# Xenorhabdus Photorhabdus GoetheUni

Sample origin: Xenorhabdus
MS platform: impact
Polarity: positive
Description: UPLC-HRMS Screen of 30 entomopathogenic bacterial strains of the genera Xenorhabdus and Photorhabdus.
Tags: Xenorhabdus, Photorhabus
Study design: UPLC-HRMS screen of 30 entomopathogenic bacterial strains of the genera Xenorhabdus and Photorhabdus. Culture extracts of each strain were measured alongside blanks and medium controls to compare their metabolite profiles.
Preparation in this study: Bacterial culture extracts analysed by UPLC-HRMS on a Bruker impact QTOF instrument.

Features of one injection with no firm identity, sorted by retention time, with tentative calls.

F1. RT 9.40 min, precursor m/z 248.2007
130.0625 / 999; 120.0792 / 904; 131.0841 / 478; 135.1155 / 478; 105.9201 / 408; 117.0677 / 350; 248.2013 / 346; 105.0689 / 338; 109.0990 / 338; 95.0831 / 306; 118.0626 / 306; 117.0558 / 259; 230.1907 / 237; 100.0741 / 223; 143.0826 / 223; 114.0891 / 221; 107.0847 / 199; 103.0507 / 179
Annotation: Losses from the precursor: H2O to 230.1907. Fragments: 131.0841 C10H11+, 130.0625 C9H8N+, 120.0792 C8H10N+. [M+H]+ of C16H25NO; best candidate, uncertain: 10-phenyldecanamide, NC(=O)CCCCCCCCCc1ccccc1.
Structure candidates for C16H25NO [M+H]+, most likely first: 10-phenyldecanamide, NC(=O)CCCCCCCCCc1ccccc1 (62%); other (38%)

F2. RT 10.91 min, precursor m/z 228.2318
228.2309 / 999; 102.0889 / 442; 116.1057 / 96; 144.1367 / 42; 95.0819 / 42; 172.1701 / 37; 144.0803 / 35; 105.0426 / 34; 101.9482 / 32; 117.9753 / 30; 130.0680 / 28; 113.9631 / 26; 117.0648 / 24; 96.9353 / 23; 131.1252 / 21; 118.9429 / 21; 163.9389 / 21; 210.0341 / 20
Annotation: Main product ions: 144.1367 C8H18NO+, 116.1057 C6H14NO+, 102.0889 C5H12NO+. Ion formula probably C14H30NO+.
Structure candidates for C14H29NO [M+H]+, most likely first: NN-Dimethyllauramide, CCCCCCCCCCCC(=O)N(C)C (14%); Tetradecanamide, CCCCCCCCCCCCCC(N)=O (10%); N-butyldecanamide, CCCCCCCCCC(=O)NCCCC (3%); other (73%)

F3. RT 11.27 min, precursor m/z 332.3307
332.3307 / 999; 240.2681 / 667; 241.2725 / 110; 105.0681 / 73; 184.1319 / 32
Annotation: Main product ions: 240.2681 C16H34N+, 105.0681 C8H9+. Tentatively Benzyl-dimethyl-tetradecylammonium, CCCCCCCCCCCCCC[N+](C)(C)Cc1ccccc1 or a related isomer (C23H42N, [M]+). Likely class: Benzene and substituted derivatives.
Structure candidates, most likely first: Benzyl-dimethyl-tetradecylammonium, CCCCCCCCCCCCCC[N+](C)(C)Cc1ccccc1 as [M]+ (58%); N-heptyl-N-(2-phenylethyl)octan-1-amine, CCCCCCCCN(CCCCCCC)CCc1ccccc1 as [M+H]+ (4%); benzyl-dodecyl-diethylazanium, CCCCCCCCCCCC[N+](CC)(CC)Cc1ccccc1 as [M]+ (3%); other (35%)

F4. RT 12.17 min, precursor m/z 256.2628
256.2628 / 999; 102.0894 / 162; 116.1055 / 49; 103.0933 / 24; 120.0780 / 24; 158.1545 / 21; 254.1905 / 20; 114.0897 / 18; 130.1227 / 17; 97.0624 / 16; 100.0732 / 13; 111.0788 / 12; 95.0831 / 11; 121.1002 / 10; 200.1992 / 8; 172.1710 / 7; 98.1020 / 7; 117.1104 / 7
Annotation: Main product ions: 116.1055 C6H14NO+, 102.0894 C5H12NO+. C16H34NO+; most likely C16H33NO as [M+H]+. No structure assigned.
Structure candidates for C16H33NO [M+H]+, most likely first: Palmitamide, CCCCCCCCCCCCCCCC(N)=O (10%); N,N-dimethyltetradecanamide, CCCCCCCCCCCCCC(=O)N(C)C (5%); N-methylpentadecanamide, CCCCCCCCCCCCCCC(=O)NC (4%); other (81%)

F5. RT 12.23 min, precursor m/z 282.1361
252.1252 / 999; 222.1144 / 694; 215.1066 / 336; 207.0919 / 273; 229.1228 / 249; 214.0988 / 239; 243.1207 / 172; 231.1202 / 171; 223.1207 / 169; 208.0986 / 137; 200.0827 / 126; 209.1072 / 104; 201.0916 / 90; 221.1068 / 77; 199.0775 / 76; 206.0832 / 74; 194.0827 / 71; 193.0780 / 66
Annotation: Losses from the precursor: CH2O to 252.1252, C2H4O2 to 222.1144. Ranked ion formulas (unconfirmed): C11H24NO5S+, score 0.14.

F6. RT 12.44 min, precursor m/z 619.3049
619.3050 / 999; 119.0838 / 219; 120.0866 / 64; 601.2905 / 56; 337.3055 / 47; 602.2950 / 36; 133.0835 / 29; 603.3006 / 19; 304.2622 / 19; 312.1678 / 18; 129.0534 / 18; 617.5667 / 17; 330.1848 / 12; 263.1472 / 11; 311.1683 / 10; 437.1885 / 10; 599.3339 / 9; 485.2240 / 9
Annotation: Losses from the precursor: H2O to 601.2905. Ranked ion formulas (unconfirmed): C28H47N2O13+, score 0.19.

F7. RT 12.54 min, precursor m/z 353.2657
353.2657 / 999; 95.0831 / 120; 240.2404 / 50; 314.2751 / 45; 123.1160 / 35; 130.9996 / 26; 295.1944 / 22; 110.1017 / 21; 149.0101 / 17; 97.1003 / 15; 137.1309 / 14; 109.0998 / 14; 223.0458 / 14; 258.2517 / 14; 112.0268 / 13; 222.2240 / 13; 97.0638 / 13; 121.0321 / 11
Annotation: Ion formula probably C19H38NaO4+. This ion alone may not settle the call.

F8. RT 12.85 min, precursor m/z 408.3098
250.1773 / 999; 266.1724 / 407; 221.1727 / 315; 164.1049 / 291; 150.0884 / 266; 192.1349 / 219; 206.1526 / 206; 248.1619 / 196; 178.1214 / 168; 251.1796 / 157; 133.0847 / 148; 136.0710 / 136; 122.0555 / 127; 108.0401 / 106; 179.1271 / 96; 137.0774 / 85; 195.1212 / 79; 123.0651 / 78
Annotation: Ranked ion formulas (unconfirmed): C24H42NO4+, score 0.71. If C24H42NO4+: main product ions: 266.1724 C15H24NO3+, 250.1773 C15H24NO2+, 221.1727 C11H25O4+, 164.1049 C10H14NO+.

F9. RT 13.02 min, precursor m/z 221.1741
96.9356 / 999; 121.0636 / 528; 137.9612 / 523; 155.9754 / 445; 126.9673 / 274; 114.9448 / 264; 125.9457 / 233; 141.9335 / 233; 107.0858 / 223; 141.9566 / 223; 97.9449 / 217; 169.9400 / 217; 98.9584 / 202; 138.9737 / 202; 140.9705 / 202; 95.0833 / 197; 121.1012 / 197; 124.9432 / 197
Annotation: Not annotated.

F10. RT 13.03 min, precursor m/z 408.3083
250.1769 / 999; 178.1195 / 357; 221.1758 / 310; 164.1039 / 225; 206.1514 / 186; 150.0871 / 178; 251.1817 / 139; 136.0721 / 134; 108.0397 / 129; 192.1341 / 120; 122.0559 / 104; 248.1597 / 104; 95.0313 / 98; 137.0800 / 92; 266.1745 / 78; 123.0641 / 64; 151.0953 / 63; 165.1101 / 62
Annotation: Ranked ion formulas (unconfirmed): C24H42NO4+, score 0.85. If C24H42NO4+: peaks explained: 250.1769 C15H24NO2+, 178.1195 C11H16NO+, 164.1039 C10H14NO+.

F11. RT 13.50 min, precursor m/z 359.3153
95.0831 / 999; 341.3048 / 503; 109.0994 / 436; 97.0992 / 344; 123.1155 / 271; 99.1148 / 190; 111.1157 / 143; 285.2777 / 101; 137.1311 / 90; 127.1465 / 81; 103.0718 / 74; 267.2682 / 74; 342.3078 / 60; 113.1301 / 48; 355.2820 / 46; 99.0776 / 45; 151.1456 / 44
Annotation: Losses from the precursor: H2O to 341.3048. Fragment formulas: 341.3048 C21H41O3+, 95.0831 C7H11+. Likely the lipid MG 18:0 (C21H42O4, [M+H]+).

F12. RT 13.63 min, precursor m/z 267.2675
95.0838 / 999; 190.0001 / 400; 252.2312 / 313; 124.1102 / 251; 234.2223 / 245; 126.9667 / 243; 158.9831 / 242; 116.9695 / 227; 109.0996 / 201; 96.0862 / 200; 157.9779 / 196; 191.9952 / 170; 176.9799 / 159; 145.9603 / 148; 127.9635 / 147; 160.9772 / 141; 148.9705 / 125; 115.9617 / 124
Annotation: Assigned ions: 109.0996 C8H13+, 95.0838 C7H11+. Ion formula probably C18H35O+. Much of the strong signal is not assigned to this ion.

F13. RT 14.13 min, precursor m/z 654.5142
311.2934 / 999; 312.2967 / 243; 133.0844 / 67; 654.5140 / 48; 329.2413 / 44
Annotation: Peaks explained: 329.2413 C22H33O2+, 311.2934 C20H39O2+. [M+NH4]+ of C34H68O10; probably CCCCCCCCCCCCCCCCCC(=O)OCCOCCOCCOCCOCCOCCOCCOCCO or a near isomer. Likely class: Fatty Acyls.
Structure candidates for C34H68O10 [M+NH4]+, most likely first: CCCCCCCCCCCCCCCCCC(=O)OCCOCCOCCOCCOCCOCCOCCOCCO (73%); other (27%)
